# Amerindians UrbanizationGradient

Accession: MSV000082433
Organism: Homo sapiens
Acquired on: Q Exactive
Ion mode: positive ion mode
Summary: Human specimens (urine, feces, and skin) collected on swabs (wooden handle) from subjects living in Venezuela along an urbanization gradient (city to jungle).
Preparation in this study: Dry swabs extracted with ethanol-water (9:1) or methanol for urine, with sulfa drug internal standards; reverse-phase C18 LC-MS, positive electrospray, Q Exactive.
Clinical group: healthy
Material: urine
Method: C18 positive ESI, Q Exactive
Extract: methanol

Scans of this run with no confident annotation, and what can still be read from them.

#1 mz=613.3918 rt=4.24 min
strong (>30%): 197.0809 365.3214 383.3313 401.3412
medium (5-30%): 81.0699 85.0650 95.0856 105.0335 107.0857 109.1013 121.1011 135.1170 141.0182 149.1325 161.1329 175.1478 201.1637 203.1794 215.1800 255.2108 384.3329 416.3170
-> Best ion formula, uncertain: C33H57O10+. This scan alone may not settle the call.
Peak formulas, by exact mass: 81.0699 C6H9+; 85.0650 C5H9O+; 95.0856 C7H11+; 105.0335 C7H5O+; 107.0857 C8H11+; 109.1013 C8H13+; 121.1011 C9H13+; 135.1170 C10H15+; 141.0182 C6H5O4+; 149.1325 C11H17+; 161.1329 C12H17+; 175.1478 C13H19+; 197.0809 C10H13O4+; 201.1637 C15H21+; 203.1794 C15H23+; 215.1800 C16H23+; 255.2108 C19H27+; 383.3313 C27H43O+; 401.3412 C27H45O2+

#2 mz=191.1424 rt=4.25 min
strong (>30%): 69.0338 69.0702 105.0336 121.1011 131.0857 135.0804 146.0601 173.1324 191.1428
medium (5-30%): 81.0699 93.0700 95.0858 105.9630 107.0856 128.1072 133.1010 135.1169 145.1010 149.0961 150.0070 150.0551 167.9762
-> C13H19O+; most likely C13H18O as [M+H]+. No structure assigned.
Peak formulas, by exact mass: 69.0338 C4H5O+; 69.0702 C5H9+; 81.0699 C6H9+; 93.0700 C7H9+ loss of C6H10O; 95.0858 C7H11+ loss of C6H8O; 105.0336 C7H5O+ loss of C6H14; 107.0856 C8H11+ loss of C5H8O; 121.1011 C9H13+ loss of C4H6O; 131.0857 C10H11+ loss of C3H8O; 133.1010 C10H13+ loss of C3H6O; 135.0804 C9H11O+ loss of C4H8; 135.1169 C10H15+ loss of C3H4O; 145.1010 C11H13+ loss of C2H6O; 149.0961 C10H13O+ loss of C3H6; 173.1324 C13H17+ loss of H2O; 191.1428 precursor
Chance of each structure for C13H18O [M+H]+: Damascenone, CC=CC(=O)C1=C(C)C=CCC1(C)C: 0.23; something else: 0.77

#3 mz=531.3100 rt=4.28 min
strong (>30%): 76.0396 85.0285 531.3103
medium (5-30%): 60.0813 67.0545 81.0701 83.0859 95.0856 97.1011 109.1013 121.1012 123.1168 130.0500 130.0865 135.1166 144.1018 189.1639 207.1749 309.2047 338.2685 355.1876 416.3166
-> Low-mass fragments fit 135.1166 C10H15+, 130.0865 C6H12NO2+, 130.0500 C5H8NO3+, 123.1168 C9H15+, 121.1012 C9H13+, 109.1013 C8H13+, 97.1011 C7H13+, 95.0856 C7H11+, 85.0285 C4H5O2+, 83.0859 C6H11+, 81.0701 C6H9+, 76.0396 C2H6NO2+, 67.0545 C5H7+, 60.0813 C3H10N+. Possible markers: 85.0285 (the acylcarnitine marker). No confident formula. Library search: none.

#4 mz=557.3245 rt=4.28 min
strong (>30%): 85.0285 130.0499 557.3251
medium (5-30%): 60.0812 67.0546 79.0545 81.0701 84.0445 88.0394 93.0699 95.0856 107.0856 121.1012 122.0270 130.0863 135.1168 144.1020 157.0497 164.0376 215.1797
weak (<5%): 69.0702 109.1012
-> Low-mass fragments fit 144.1020 C7H14NO2+, 135.1168 C10H15+, 130.0863 C6H12NO2+, 130.0499 C5H8NO3+, 121.1012 C9H13+, 107.0856 C8H11+, 95.0856 C7H11+, 93.0699 C7H9+, 88.0394 C3H6NO2+, 85.0285 C4H5O2+, 84.0445 C4H6NO+, 81.0701 C6H9+, 79.0545 C6H7+, 67.0546 C5H7+, 60.0812 C3H10N+. Possible markers: 85.0285 (the acylcarnitine marker). No confident formula. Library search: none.

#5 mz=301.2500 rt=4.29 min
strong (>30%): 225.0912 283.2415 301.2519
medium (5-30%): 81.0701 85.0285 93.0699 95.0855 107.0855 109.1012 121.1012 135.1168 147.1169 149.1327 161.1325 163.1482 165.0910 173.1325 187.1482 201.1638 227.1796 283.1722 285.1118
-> Best ion formula, uncertain: C21H33O+.
Peak formulas, by exact mass: 81.0701 C6H9+; 93.0699 C7H9+; 95.0855 C7H11+; 107.0855 C8H11+; 109.1012 C8H13+; 121.1012 C9H13+; 135.1168 C10H15+; 147.1169 C11H15+; 149.1327 C11H17+; 161.1325 C12H17+; 163.1482 C12H19+; 173.1325 C13H17+; 187.1482 C14H19+; 201.1638 C15H21+; 227.1796 C17H23+ loss of C4H10O; 283.2415 C21H31+ loss of H2O; 301.2519 precursor

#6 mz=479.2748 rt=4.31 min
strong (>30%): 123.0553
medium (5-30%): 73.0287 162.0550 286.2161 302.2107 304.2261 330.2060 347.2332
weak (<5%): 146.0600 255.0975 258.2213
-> Best ion formula, uncertain: C25H39N2O7+.
Peak formulas, by exact mass: 73.0287 C3H5O2+; 123.0553 C6H7N2O+; 146.0600 C9H8NO+; 162.0550 C9H8NO2+; 258.2213 C18H28N+; 286.2161 C19H28NO+; 302.2107 C19H28NO2+; 304.2261 C19H30NO2+; 330.2060 C20H28NO3+; 347.2332 C20H31N2O3+

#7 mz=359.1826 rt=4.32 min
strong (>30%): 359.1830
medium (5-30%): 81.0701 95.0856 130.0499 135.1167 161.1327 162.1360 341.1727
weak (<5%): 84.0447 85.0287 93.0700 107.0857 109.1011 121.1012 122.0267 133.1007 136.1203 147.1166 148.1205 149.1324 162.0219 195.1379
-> C19H28NaO5+; most likely C19H28O5 as [M+Na]+. No structure assigned.
Peak formulas, by exact mass: 81.0701 C6H9+; 85.0287 C4H5O2+; 93.0700 C7H9+; 95.0856 C7H11+; 107.0857 C8H11+; 109.1011 C8H13+; 121.1012 C9H13+; 133.1007 C10H13+; 135.1167 C10H15+; 147.1166 C11H15+; 149.1324 C11H17+; 161.1327 C12H17+; 195.1379 C12H19O2+; 341.1727 C19H26NaO4+ loss of H2O; 359.1830 precursor

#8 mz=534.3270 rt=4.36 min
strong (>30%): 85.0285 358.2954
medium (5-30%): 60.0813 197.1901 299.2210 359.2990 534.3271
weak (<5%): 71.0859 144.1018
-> Best ion formula, uncertain: C26H48NO10+. This ion alone may not settle the call.
Peak formulas, by exact mass: 60.0813 C3H10N+; 85.0285 C4H5O2+; 197.1901 C13H25O+; 299.2210 C17H31O4+; 358.2954 C20H40NO4+; 534.3271 precursor

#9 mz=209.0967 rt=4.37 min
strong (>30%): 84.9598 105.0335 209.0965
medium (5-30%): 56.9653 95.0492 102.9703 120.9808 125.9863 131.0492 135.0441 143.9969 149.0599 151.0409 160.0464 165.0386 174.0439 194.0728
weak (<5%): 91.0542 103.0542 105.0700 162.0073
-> The ion is C15H13O+. This scan alone may not settle the call. Some main peaks are unassigned, so the spectrum may be mixed.

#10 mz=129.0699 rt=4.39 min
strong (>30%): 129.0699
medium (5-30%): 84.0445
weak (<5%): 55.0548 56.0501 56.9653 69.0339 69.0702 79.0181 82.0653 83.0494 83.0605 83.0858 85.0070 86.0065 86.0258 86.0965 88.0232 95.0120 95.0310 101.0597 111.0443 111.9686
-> Best ion formula, uncertain: C10H9+.

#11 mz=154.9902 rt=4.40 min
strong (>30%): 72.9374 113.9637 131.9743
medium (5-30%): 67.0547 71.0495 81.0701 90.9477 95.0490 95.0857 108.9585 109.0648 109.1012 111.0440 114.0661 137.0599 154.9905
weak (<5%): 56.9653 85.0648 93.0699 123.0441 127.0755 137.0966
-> Likely inorganic or metal-containing ion.

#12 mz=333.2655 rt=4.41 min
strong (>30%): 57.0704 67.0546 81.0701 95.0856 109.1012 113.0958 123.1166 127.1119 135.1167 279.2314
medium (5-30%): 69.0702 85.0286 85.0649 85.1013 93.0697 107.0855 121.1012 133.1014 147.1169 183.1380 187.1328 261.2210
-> C18H37O5+; most likely C18H36O5 as [M+H]+. No structure assigned. Likely class: Fatty Acyls.
Peak formulas, by exact mass: 57.0704 C4H9+; 67.0546 C5H7+; 69.0702 C5H9+; 81.0701 C6H9+; 85.0286 C4H5O2+; 85.0649 C5H9O+; 85.1013 C6H13+; 93.0697 C7H9+; 95.0856 C7H11+; 107.0855 C8H11+; 109.1012 C8H13+; 113.0958 C7H13O+; 121.1012 C9H13+; 123.1166 C9H15+; 127.1119 C8H15O+; 133.1014 C10H13+; 135.1167 C10H15+; 147.1169 C11H15+; 183.1380 C11H19O2+; 187.1328 C10H19O3+; 261.2210 C18H29O+ loss of H8O4; 279.2314 C18H31O2+ loss of 3 H2O
Chance of each structure for C18H36O5 [M+H]+: 9,11,12-trihydroxyoctadecanoic acid, CCCCCCC(O)C(O)CC(O)CCCCCCCC(=O)O: 0.09; 10,11,12-trihydroxyoctadecanoic acid, CCCCCCC(O)C(O)C(O)CCCCCCCCC(=O)O: 0.06; 9,10,12-trihydroxyoctadecanoic acid, CCCCCCC(O)CC(O)C(O)CCCCCCCC(=O)O: 0.05; something else: 0.80

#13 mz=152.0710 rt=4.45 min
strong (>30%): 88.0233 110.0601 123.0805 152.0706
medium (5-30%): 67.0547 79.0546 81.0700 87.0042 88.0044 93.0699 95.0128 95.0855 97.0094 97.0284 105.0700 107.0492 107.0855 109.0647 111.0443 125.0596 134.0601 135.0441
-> C8H10NO2+; most likely C8H9NO2 as [M+H]+. No structure assigned.
Peak formulas, by exact mass: 67.0547 C5H7+ loss of C3H3NO2; 79.0546 C6H7+ loss of C2H3NO2; 81.0700 C6H9+ loss of C2HNO2; 93.0699 C7H9+ loss of CHNO2; 95.0128 C5H3O2+ loss of C3H7N; 97.0284 C5H5O2+ loss of C3H5N; 107.0492 C7H7O+ loss of CH3NO; 109.0647 C7H9O+ loss of HNCO; 110.0601 C6H8NO+ loss of C2H2O; 111.0443 C6H7O2+ loss of C2H3N; 125.0596 C7H9O2+ loss of HCN; 134.0601 C8H8NO+ loss of H2O; 135.0441 C8H7O2+ loss of NH3; 152.0706 precursor
Chance of each structure for C8H9NO2 [M+H]+: Acetaminophen, CC(=O)Nc1ccc(O)cc1: 0.21; 3-Acetamidophenol, CC(=O)Nc1cccc(O)c1: 0.08; something else: 0.71

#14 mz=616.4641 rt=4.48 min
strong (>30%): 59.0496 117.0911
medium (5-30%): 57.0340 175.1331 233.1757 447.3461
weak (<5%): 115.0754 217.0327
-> [M+NH4]+ of C30H62O11, probably PPG (10), CC(O)COC(C)COC(C)COC(C)COC(C)COC(C)COC(C)COC(C)COC(C)COC(C)CO. Likely class: Organooxygen compounds.
Peak formulas, by exact mass: 57.0340 C3H5O+; 59.0496 C3H7O+; 115.0754 C6H11O2+; 117.0911 C6H13O2+; 175.1331 C9H19O3+; 233.1757 C12H25O4+
Chance of each structure for C30H62O11 [M+NH4]+: PPG (10), CC(O)COC(C)COC(C)COC(C)COC(C)COC(C)COC(C)COC(C)COC(C)COC(C)CO: 0.81; CC(O)COC(C)COC(C)COC(C)COC(C)COCC(C)OCC(C)OCC(C)OCC(C)OCC(C)O: 0.06; something else: 0.13

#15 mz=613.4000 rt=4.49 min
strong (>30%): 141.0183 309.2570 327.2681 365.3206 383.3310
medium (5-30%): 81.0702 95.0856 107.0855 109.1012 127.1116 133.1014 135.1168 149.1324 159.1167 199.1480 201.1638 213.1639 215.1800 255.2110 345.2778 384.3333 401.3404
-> Low-mass fragments fit 159.1167 C12H15+, 149.1324 C11H17+, 135.1168 C10H15+, 133.1014 C10H13+, 109.1012 C8H13+, 107.0855 C8H11+, 95.0856 C7H11+, 81.0702 C6H9+. Tentative formulas, best first: C39H53N2O4+, score 0.29. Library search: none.

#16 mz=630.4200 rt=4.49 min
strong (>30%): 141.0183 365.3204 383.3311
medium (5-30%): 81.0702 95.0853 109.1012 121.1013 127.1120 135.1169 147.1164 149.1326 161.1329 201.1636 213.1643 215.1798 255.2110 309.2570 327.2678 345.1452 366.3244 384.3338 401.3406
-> Best ion formula, uncertain: C33H60NO10+. This ion alone may not settle the call.

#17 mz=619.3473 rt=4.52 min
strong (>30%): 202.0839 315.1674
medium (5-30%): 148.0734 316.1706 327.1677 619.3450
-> [M+Na]+ of C33H48N4O6, probably Stercobilinogen, CCC1C(=O)NC(Cc2[nH]c(Cc3[nH]c(CC4NC(=O)C(C)C4CC)c(C)c3CCC(=O)O)c(CCC(=O)O)c2C)C1C.
Peak formulas, by exact mass: 148.0734 C7H11NNaO+; 202.0839 C10H13NNaO2+; 619.3450 precursor
Chance of each structure for C33H48N4O6 [M+Na]+: Stercobilinogen, CCC1C(=O)NC(Cc2[nH]c(Cc3[nH]c(CC4NC(=O)C(C)C4CC)c(C)c3CCC(=O)O)c(CCC(=O)O)c2C)C1C: 0.77; something else: 0.23

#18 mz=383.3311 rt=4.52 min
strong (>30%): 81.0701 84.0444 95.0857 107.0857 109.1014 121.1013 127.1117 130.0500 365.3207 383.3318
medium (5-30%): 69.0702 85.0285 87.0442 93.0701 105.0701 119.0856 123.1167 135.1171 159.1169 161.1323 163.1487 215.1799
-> The ion is C27H43O+. Likely class: Steroids and steroid derivatives.
Peak formulas, by exact mass: 69.0702 C5H9+; 81.0701 C6H9+; 93.0701 C7H9+; 95.0857 C7H11+; 105.0701 C8H9+; 107.0857 C8H11+; 109.1014 C8H13+; 119.0856 C9H11+; 121.1013 C9H13+; 123.1167 C9H15+; 127.1117 C8H15O+; 135.1171 C10H15+; 159.1169 C12H15+; 161.1323 C12H17+; 163.1487 C12H19+; 215.1799 C16H23+; 365.3207 C27H41+ loss of H2O; 383.3318 precursor
Chance of each structure for C27H42O [M+H]+: 7-dehydrodesmosterol, CC(C)=CCCC(C)C1CCC2C3=CC=C4CC(O)CCC4(C)C3CCC21C: 0.14; 26,27-dehydrozymosterol, CC(CCC=C1CC1)C1CCC2C3=C(CCC21C)C1(C)CCC(O)CC1CC3: 0.07; 24-Dehydroprevitamin D3, CC(C)=CCCC(C)C1CCC2C(C=CC3=C(C)CCC(O)C3)=CCCC21C: 0.05; CC12CCC(O)CC1=CCC1C2CCC2(C)C(CCC3=CCCCC3)CCC12: 0.03; CC(C)CCCC#CC1CCC2C3CC=C4CC(O)CCC4(C)C3CCC12C: 0.03; something else: 0.68

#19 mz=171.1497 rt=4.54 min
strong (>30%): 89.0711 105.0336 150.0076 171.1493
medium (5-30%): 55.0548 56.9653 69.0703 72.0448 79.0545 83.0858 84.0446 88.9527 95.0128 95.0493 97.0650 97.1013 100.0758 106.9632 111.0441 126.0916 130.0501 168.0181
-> The ion is C9H19N2O+. This scan alone may not settle the call.

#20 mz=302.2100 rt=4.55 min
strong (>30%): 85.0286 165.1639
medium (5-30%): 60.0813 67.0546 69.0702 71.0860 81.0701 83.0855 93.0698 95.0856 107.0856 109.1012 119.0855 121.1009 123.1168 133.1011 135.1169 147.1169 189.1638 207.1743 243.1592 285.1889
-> Low-mass fragments fit 165.1639 C12H21+, 147.1169 C11H15+, 135.1169 C10H15+, 133.1011 C10H13+, 123.1168 C9H15+, 121.1009 C9H13+, 119.0855 C9H11+, 109.1012 C8H13+, 107.0856 C8H11+, 95.0856 C7H11+, 93.0698 C7H9+, 85.0286 C4H5O2+, 83.0855 C6H11+, 81.0701 C6H9+, 71.0860 C5H11+, 69.0702 C5H9+, 67.0546 C5H7+, 60.0813 C3H10N+. Possible markers: 85.0286 (the acylcarnitine marker). Tentative formulas, best first: C19H28NO2+, score 0.25. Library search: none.

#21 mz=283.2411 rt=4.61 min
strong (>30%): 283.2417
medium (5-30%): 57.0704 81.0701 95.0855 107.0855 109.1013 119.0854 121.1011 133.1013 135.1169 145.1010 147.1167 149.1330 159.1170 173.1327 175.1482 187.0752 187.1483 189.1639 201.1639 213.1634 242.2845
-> The ion is C21H31+.
Peak formulas, by exact mass: 57.0704 C4H9+; 81.0701 C6H9+; 95.0855 C7H11+; 107.0855 C8H11+; 109.1013 C8H13+; 119.0854 C9H11+; 121.1011 C9H13+; 133.1013 C10H13+; 135.1169 C10H15+; 145.1010 C11H13+; 147.1167 C11H15+; 149.1330 C11H17+; 159.1170 C12H15+; 173.1327 C13H17+; 175.1482 C13H19+; 187.1483 C14H19+ loss of C7H12; 189.1639 C14H21+ loss of C7H10; 201.1639 C15H21+ loss of C6H10; 213.1634 C16H21+ loss of C5H10; 283.2417 precursor
Chance of each structure for C21H34O2 [M+H-2H2O]+: C=CC1CCC2C3C(O)CC4CC(O)CCC4(C)C3CCC12C: 0.13; C=CC1CCC2C3CCC4CC(O)CCC4(C)C3CC(O)C12C: 0.09; something else: 0.78

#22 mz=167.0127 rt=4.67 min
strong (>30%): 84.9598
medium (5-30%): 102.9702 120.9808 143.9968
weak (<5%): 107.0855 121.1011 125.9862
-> Likely inorganic or metal-containing ion.
